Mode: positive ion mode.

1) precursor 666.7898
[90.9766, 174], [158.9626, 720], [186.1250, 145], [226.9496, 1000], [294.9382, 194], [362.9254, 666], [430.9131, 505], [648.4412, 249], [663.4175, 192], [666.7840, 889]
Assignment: Reads as inorganic or metal-containing ion. A better scan would help confirm this. Estimated probability 0.78. tR 593 s.

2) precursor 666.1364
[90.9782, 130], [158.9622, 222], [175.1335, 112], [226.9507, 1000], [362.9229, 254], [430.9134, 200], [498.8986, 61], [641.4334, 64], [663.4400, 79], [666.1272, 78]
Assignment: Reads as inorganic or metal-containing ion. Estimated probability 0.80. tR 594 s.

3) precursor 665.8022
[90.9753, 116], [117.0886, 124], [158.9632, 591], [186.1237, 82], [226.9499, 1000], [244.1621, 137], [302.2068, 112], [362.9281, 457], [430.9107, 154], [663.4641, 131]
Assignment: Reads as inorganic or metal-containing ion. Estimated probability 0.80. tR 597 s.

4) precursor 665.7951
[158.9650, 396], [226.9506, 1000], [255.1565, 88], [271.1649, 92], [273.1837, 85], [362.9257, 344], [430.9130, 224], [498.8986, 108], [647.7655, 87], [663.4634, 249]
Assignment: Reads as inorganic or metal-containing ion. Estimated probability 0.80. tR 600 s.

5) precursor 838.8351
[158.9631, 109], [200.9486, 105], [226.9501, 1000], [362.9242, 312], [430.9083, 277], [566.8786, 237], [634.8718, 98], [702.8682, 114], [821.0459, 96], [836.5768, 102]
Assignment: Reads as salt cluster ion (C12H8O20F6Na11+). A better scan would help confirm this. Estimated probability 0.74. tR 601 s.

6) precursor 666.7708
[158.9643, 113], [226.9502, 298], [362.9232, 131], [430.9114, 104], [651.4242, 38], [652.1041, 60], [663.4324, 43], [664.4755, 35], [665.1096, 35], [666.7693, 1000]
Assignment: Reads as inorganic or metal-containing ion. Estimated probability 0.80. tR 601 s.

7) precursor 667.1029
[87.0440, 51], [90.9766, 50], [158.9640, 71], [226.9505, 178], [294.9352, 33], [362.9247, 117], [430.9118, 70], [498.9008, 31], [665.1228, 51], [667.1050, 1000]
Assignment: Reads as inorganic or metal-containing ion. Estimated probability 0.80. tR 602 s.

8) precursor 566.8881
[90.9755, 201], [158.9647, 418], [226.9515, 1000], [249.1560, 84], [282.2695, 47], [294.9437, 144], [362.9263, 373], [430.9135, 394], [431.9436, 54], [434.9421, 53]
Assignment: Reads as inorganic or metal-containing ion. Estimated probability 0.80. tR 603 s.

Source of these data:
MS platform: maXis
Run type: blank
Data set: Danone fermentation study
Repository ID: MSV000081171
